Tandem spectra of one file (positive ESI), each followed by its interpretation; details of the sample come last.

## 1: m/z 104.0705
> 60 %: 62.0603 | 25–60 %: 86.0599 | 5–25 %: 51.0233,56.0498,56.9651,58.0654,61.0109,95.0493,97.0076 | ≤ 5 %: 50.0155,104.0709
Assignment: [M+H]+ of C4H9NO2; best candidate, uncertain: N-(2-Hydroxyethyl)acetamide, CC(=O)NCCO. Confidence 0.68. Retention time: 96 s.
Assigned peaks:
- m/z 51.0233 C4H3+ loss of 2 H2O + NH3
- m/z 56.0498 C3H6N+ loss of CH4O2
- m/z 58.0654 C3H8N+ loss of CH2O2
- m/z 62.0603 C2H8NO+ loss of C2H2O
- m/z 86.0599 C4H8NO+ loss of H2O
- m/z 104.0709 C4H10NO2+ (precursor)
Chance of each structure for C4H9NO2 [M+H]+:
- N-(2-Hydroxyethyl)acetamide, CC(=O)NCCO 0.68
- 2-aminoethyl Acetate, CC(=O)OCCN 0.04
- other 0.28

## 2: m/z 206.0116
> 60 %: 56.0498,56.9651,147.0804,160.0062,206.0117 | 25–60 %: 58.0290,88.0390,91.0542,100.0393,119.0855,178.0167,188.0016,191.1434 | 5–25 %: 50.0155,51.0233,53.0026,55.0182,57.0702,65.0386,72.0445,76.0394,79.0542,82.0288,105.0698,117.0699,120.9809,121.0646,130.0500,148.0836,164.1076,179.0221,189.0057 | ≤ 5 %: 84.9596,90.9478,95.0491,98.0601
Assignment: Precursor loses H2O to 188.0016, CO to 178.0167, CH2O2 to 160.0062. By mass alone: 130.0500 C5H8NO3+, 100.0393 C4H6NO2+, 88.0390 C3H6NO2+, 82.0288 C4H4NO+, 76.0394 C2H6NO2+, 72.0445 C3H6NO+, 65.0386 C5H5+, 58.0290 C2H4NO+, 56.0498 C3H6N+, 55.0182 C3H3O+, 51.0233 C4H3+. Retention time: 119 s.

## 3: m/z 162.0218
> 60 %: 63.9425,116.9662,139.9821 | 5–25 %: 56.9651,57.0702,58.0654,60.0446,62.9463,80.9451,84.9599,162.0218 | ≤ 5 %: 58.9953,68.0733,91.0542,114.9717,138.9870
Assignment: Likely inorganic or metal-containing ion. Confidence 0.80. Retention time: 140 s.

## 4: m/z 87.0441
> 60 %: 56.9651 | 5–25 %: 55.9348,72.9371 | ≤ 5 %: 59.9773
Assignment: Ion C4H7O2+, likely [M+H]+ of C4H6O2; structure open. Much of the strong signal is not assigned to this ion. Retention time: 155 s.

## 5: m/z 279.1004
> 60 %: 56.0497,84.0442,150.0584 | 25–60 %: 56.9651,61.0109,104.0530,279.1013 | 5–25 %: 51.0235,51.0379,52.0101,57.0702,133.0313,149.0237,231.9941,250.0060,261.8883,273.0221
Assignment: [M+H]+ of C10H18N2O5S, probably gamma-Glutamylmethionine, CSCCC(NC(=O)CCC(N)C(=O)O)C(=O)O. Class: Carboxylic acids and derivatives. Confidence 0.78. Retention time: 171 s.
Assigned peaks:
- m/z 51.0235 C4H3+
- m/z 56.0497 C3H6N+
- m/z 57.0702 C4H9+
- m/z 61.0109 C2H5S+
- m/z 84.0442 C4H6NO+
- m/z 104.0530 C4H10NS+
- m/z 133.0313 C5H9O2S+ (piece *C(CCSC)C(=O)O)
- m/z 149.0237 C8H5O3+
- m/z 150.0584 C5H12NO2S+ (piece *NC(CCSC)C(=O)O)
- m/z 279.1013 C10H19N2O5S+ (precursor)
Chance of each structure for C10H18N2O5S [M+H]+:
- gamma-Glutamylmethionine, CSCCC(NC(=O)CCC(N)C(=O)O)C(=O)O 0.78
- other 0.22

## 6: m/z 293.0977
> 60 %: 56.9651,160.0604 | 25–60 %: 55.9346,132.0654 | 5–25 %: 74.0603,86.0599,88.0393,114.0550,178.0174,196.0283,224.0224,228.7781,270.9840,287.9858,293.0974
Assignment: Ion formula C10H17N2O8+; adduct and structure open. Much of the strong signal is not assigned to this ion. Retention time: 290 s.

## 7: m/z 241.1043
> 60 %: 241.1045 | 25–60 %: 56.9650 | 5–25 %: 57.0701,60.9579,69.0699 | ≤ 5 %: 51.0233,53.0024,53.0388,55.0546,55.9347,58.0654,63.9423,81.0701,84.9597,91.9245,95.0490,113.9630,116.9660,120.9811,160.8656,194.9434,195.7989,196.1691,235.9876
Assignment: By mass alone: 81.0701 C6H9+, 69.0699 C5H9+, 58.0654 C3H8N+, 57.0701 C4H9+, 55.0546 C4H7+, 53.0388 C4H5+, 51.0233 C4H3+. Retention time: 387 s.

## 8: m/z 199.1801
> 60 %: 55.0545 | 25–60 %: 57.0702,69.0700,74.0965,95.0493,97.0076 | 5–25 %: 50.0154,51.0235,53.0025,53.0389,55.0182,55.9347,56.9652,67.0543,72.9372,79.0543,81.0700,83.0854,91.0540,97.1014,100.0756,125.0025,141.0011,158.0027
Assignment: Ion C11H23N2O+, likely [M+H]+ of C11H22N2O; structure open. Confidence 0.84. Retention time: 524 s.
Assigned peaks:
- m/z 50.0154 C4H2+•
- m/z 51.0235 C4H3+
- m/z 53.0025 C3HO+
- m/z 53.0389 C4H5+
- m/z 55.0182 C3H3O+
- m/z 55.0545 C4H7+
- m/z 57.0702 C4H9+
- m/z 67.0543 C5H7+
- m/z 69.0700 C5H9+
- m/z 74.0965 C4H12N+
- m/z 79.0543 C6H7+
- m/z 81.0700 C6H9+
- m/z 83.0854 C6H11+
- m/z 91.0540 C7H7+
- m/z 95.0493 C6H7O+
- m/z 97.1014 C7H13+
- m/z 100.0756 C5H10NO+ loss of C6H13N

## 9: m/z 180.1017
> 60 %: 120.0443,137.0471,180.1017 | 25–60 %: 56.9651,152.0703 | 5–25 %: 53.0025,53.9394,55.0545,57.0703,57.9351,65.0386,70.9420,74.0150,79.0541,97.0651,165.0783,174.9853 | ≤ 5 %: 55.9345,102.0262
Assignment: [M+H]+ of C10H13NO2; best candidate, uncertain: ethyl 4-(methylamino)benzoate, CCOC(=O)c1ccc(NC)cc1. Class: Benzene and substituted derivatives. Confidence 0.57. Retention time: 584 s.
Assigned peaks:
- m/z 53.0025 C3HO+
- m/z 55.0545 C4H7+
- m/z 57.0703 C4H9+
- m/z 65.0386 C5H5+
- m/z 79.0541 C6H7+
- m/z 97.0651 C6H9O+ loss of C4H5NO
- m/z 120.0443 C7H6NO+ loss of C3H8O
- m/z 137.0471 C7H7NO2+•
- m/z 152.0703 C8H10NO2+ loss of C2H4
- m/z 165.0783 C9H11NO2+•
- m/z 180.1017 C10H14NO2+ (precursor)
Chance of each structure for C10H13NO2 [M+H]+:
- ethyl 4-(methylamino)benzoate, CCOC(=O)c1ccc(NC)cc1 0.57
- other 0.43

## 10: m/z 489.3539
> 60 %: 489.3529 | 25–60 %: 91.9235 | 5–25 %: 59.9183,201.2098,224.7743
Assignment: Ion formula C28H50NaO5+; adduct and structure open. Another ion of the same compound would help confirm this. Retention time: 908 s.

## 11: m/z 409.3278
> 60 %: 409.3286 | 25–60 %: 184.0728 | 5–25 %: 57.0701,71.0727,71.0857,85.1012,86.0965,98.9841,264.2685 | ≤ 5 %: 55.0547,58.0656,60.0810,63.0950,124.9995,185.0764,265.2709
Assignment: By mass alone: 86.0965 C5H12N+, 85.1012 C6H13+, 71.0857 C5H11+, 60.0810 C3H10N+, 58.0656 C3H8N+, 57.0701 C4H9+, 55.0547 C4H7+. Retention time: 930 s.

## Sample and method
Species: Homo sapiens
MS platform: Q Exactive
Material: plasma
Clinical group: first episode psychosis
Data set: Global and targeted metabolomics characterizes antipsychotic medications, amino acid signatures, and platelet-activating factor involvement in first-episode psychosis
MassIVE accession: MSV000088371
